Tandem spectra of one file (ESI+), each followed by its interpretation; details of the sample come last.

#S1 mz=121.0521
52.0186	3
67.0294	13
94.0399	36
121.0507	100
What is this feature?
Tentatively Purine, c1ncc2nc[nH]c2n1 or a related isomer (C5H4N4, [M+H]+). (p = 0.62). RT = 9.0 min.
Peak assignments: 52.0186 C3H2N+ loss of C2H3N3; 67.0294 C3H3N2+ loss of C2H2N2; 94.0399 C4H4N3+ loss of HCN; 121.0507 C5H5N4+ (precursor)
Candidates for C5H4N4 [M+H]+, with the chance of each: Purine, c1ncc2nc[nH]c2n1, p=0.43; none of these, p=0.57

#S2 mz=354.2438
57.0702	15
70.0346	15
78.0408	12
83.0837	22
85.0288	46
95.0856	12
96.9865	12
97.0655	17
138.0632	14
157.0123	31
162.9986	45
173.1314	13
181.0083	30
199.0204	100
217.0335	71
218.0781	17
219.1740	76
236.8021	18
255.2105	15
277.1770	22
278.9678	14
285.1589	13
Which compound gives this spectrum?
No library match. No confident formula. By mass alone: 97.0655 C6H9O+, 95.0856 C7H11+, 85.0288 C4H5O2+, 57.0702 C4H9+. RT = 9.0 min

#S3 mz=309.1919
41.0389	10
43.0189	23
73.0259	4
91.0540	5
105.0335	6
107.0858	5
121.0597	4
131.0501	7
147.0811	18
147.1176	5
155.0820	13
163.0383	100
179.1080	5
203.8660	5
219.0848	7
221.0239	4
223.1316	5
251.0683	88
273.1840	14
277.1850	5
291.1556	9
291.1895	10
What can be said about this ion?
Tentative composition C14H29O7+. The call may need more than this one scan. RT = 9.0 min

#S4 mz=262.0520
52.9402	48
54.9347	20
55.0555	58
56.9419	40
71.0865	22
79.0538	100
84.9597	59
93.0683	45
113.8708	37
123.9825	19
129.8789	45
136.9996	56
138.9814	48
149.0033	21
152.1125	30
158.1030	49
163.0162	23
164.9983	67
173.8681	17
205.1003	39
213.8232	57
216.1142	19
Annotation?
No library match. No confident formula. By mass alone: 79.0538 C6H7+, 71.0865 C5H11+. RT = 9.0 min

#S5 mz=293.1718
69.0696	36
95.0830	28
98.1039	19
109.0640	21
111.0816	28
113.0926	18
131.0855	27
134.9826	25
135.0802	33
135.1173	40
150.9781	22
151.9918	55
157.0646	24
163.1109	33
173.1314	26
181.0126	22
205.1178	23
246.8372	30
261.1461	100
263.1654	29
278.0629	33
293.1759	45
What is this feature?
Tentative composition C15H26NaO4+. RT = 9.0 min

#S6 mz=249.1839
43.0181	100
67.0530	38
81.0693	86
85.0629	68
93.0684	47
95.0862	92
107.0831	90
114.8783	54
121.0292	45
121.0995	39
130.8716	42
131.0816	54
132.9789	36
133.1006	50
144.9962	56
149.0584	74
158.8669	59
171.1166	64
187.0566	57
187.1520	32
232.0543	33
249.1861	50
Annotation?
Tentative composition C16H25O2+. Some main peaks are unassigned, so the spectrum may be mixed. RT = 9.0 min

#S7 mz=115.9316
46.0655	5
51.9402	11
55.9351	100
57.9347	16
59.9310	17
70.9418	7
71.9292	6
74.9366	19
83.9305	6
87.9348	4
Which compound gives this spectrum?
Likely inorganic or metal-containing ion. (p = 0.80). RT = 9.1 min

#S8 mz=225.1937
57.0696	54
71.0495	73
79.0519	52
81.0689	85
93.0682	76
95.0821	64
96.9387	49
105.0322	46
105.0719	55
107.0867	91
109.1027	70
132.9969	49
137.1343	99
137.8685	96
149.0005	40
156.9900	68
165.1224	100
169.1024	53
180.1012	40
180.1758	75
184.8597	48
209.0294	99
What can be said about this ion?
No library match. No confident formula. By mass alone: 57.0696 C4H9+. RT = 9.1 min

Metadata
Organism: Homo sapiens
Acquired on: 6545 Q-TOF LC/MS
Dose: 5 uL injection
Method: reversed-phase LC
Data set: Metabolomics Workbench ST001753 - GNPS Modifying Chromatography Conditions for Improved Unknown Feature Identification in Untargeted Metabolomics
